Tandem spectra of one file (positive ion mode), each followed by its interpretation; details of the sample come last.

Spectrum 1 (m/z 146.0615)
strong (>30%): 55.055 [C4H7+] 61.011 [C2H5S+] 146.063 [C6H12NOS+ (precursor)] 82.066 [C5H8N+] 87.027 [C4H7S+] 65.006 [CH5OS+] 101.042 [C5H9S+]
medium (5-30%): 98.060 [C5H8NO+] 75.027 [C3H7S+] 81.034 [C5H5O+] 118.065 58.996 [C2H3S+] 129.037 [C6H9OS+] 53.039 [C4H5+]
Result: C6H12NOS+; most likely C6H11NOS as [M+H]+. No structure assigned. tR 12.8 min.

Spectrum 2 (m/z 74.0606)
strong (>30%): 74.061 [C3H8NO+ (precursor)]
medium (5-30%): 56.050 [C3H6N+]
weak (<5%): 57.034 [C3H5O+] 59.063
Result: Tentative composition C3H8NO+. tR 12.8 min.
Possible structures for C3H7NO [M+H]+ (probability): 3-methylaziridin-2-ol, CC1NC1O: 0.05; N-Methylacetamide, CNC(C)=O: 0.04; Propanamide, CCC(N)=O: 0.04; other: 0.87

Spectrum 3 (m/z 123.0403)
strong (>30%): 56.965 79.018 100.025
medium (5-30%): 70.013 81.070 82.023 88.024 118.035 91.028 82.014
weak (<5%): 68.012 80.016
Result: Unassigned. tR 12.5 min.

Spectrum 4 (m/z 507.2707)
strong (>30%): 98.985 [H4O4P+] 67.055 [C5H7+] 335.258 [C21H35O3+] 81.070 [C6H9+] 79.055 [C6H7+] 93.070 [C7H9+] 95.086 [C7H11+] 91.055 [C7H7+]
medium (5-30%): 155.010 [C3H8O5P+] 107.086 [C8H11+] 55.055 [C4H7+] 121.101 [C9H13+] 69.070 [C5H9+] 119.086 [C9H11+]
Result: Likely the lipid LPG 18:3 (C24H43O9P, [M+H]+). tR 12.9 min.

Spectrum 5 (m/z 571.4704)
strong (>30%): 55.055 [C4H7+] 69.070 [C5H9+] 67.055 [C5H7+] 79.055 [C6H7+] 93.070 [C7H9+] 81.070 [C6H9+] 83.086 [C6H11+] 91.055 [C7H7+] 97.102 [C7H13+] 95.086 [C7H11+] 121.101 [C9H13+] 107.086 [C8H11+]
medium (5-30%): 57.071 [C4H9+] 95.050 [C6H7O+]
Result: Tentative composition C37H63O4+. tR 12.5 min.

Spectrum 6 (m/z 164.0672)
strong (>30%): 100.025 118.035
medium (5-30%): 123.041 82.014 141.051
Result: Likely magnesium adduct ion: MgC6H10N3O+. tR 12.5 min.

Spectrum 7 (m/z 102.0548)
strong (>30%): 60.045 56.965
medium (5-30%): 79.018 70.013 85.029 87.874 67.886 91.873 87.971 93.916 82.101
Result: The ion is C4H8NO2+. Some main peaks are unassigned, so the spectrum may be mixed. tR 12.8 min.

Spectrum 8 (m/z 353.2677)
strong (>30%): 67.055 [C5H7+] 81.070 [C6H9+] 95.086 [C7H11+] 261.221 [C18H29O+] 93.070 [C7H9+] 79.055 [C6H7+]
medium (5-30%): 91.055 [C7H7+] 109.101 [C8H13+] 121.101 [C9H13+] 107.086 [C8H11+] 135.117 [C10H15+] 105.070 [C8H9+] 131.086 [C10H11+] 149.132 [C11H17+]
Result: Tentatively the lipid MG 18:3 (C21H36O4, [M+H]+). tR 12.6 min.

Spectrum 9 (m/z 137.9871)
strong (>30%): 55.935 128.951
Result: Likely inorganic or metal-containing ion. tR 13.0 min.

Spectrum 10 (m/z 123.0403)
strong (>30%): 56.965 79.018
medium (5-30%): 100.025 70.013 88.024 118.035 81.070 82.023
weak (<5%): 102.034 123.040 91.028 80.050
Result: No annotation. tR 13.1 min.

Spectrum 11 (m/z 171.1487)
strong (>30%): 72.045 [C3H6NO+] 171.149 [C9H19N2O+ (precursor)] 89.071 [C3H9N2O+]
medium (5-30%): 55.055 [C4H7+] 68.953 83.086 [C6H11+] 97.008 88.953 148.018 118.984
weak (<5%): 120.024
Result: [M+H]+ of C9H18N2O; best candidate, uncertain: 3-Cyclohexyl-1,1-dimethylurea, CN(C)C(=O)NC1CCCCC1. tR 13.0 min.
Possible structures for C9H18N2O [M+H]+ (probability): 3-Cyclohexyl-1,1-dimethylurea, CN(C)C(=O)NC1CCCCC1: 0.51; other: 0.49

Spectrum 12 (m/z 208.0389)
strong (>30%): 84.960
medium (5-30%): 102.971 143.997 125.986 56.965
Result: Likely inorganic or metal-containing ion. tR 12.9 min.

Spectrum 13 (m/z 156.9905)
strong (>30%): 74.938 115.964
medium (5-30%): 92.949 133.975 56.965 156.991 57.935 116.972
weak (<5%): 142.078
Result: Likely inorganic or metal-containing ion. tR 12.9 min.

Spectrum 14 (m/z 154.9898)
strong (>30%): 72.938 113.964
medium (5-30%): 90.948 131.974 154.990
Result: Likely inorganic or metal-containing ion. tR 12.5 min.

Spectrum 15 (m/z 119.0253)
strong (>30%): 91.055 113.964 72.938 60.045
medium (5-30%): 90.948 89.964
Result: No annotation. tR 12.9 min.

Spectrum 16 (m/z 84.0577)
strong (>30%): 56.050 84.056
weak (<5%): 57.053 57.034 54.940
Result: C3H6N3+; most likely C3H5N3 as [M+H]+. No structure assigned. tR 13.0 min.

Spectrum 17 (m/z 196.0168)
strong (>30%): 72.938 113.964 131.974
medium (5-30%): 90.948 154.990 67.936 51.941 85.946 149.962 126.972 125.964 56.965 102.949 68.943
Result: Likely inorganic or metal-containing ion. tR 12.7 min.

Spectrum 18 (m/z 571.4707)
strong (>30%): 67.055 [C5H7+] 55.055 [C4H7+] 79.055 [C6H7+] 69.070 [C5H9+] 93.070 [C7H9+] 81.070 [C6H9+] 83.086 [C6H11+] 91.055 [C7H7+] 97.102 [C7H13+] 95.086 [C7H11+] 107.086 [C8H11+] 121.101 [C9H13+]
medium (5-30%): 57.071 [C4H9+] 95.050 [C6H7O+]
Result: Tentative composition C37H63O4+. tR 13.1 min.

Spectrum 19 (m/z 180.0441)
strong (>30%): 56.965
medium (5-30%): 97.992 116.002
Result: Likely calcium adduct ion: CaC6H10N3O+. tR 12.8 min.

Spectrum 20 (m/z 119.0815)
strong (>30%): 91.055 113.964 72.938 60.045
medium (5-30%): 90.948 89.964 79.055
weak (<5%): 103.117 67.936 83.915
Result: Tentative composition C4H11N2O2+. Some main peaks are unassigned, so the spectrum may be mixed. tR 12.8 min.

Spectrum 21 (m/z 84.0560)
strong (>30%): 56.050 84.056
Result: C3H6N3+; most likely C3H5N3 as [M+H]+. No structure assigned. tR 12.5 min.

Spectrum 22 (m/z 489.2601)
strong (>30%): 98.985 [H4O4P+] 67.055 [C5H7+] 81.070 [C6H9+] 155.010 [C3H8O5P+] 79.055 [C6H7+] 93.070 [C7H9+] 335.258 [C21H35O3+] 95.086 [C7H11+]
medium (5-30%): 91.055 [C7H7+] 261.221 [C18H29O+] 107.086 [C8H11+] 105.070 [C8H9+] 121.101 [C9H13+] 109.101 [C8H13+]
Result: Tentative composition C24H42O8P+. tR 12.9 min.

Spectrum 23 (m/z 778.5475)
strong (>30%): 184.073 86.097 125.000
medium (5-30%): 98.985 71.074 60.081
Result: Small ions: 86.097 C5H12N+, 60.081 C3H10N+. tR 12.8 min.

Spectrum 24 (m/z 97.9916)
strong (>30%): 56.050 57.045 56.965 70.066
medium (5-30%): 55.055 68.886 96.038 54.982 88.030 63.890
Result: Unassigned. tR 12.9 min.

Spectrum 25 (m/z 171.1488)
strong (>30%): 72.045 [C3H6NO+] 171.149 [C9H19N2O+ (precursor)] 89.071 [C3H9N2O+]
medium (5-30%): 55.055 [C4H7+] 97.008 68.953 83.086 [C6H11+] 88.953 148.018 120.024 130.008 78.998 118.984
Result: [M+H]+ of C9H18N2O; best candidate, uncertain: 3-Cyclohexyl-1,1-dimethylurea, CN(C)C(=O)NC1CCCCC1. tR 12.6 min.
Possible structures for C9H18N2O [M+H]+ (probability): 3-Cyclohexyl-1,1-dimethylurea, CN(C)C(=O)NC1CCCCC1: 0.51; other: 0.49

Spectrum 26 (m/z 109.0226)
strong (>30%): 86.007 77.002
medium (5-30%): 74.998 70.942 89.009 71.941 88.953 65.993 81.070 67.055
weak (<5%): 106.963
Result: Unknown. tR 13.0 min.

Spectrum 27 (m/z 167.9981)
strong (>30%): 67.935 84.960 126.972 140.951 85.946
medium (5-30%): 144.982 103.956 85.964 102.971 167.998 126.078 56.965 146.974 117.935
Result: Likely inorganic or metal-containing ion. tR 13.1 min.

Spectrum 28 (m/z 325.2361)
strong (>30%): 67.055 [C5H7+] 81.070 [C6H9+] 79.055 [C6H7+] 93.070 [C7H9+] 95.086 [C7H11+] 91.055 [C7H7+] 215.179 [C16H23+] 135.117 [C10H15+] 121.101 [C9H13+]
medium (5-30%): 233.190 [C16H25O+] 107.086 [C8H11+] 93.037 105.070 [C8H9+] 109.101 [C8H13+]
Result: Likely the lipid MG 16:3 (C19H32O4, [M+H]+). tR 12.6 min.

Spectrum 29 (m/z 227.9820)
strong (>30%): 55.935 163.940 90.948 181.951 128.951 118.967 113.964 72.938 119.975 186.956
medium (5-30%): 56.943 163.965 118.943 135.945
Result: Likely inorganic or metal-containing ion. tR 12.8 min.

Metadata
Organism: Arabidopsis thaliana
Instrument: Q Exactive
Preparation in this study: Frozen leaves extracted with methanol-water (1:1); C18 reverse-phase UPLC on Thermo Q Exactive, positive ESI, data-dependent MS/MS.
Time: 6 h after wounding
Setting: ambient light
Extract: methanol-water (1:1)
Treatment: wounding
Method: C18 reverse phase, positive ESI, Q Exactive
Genotype: wild type (Col)
Material: leaves
Project: Athaliana WT mutant 0-6h positive mode
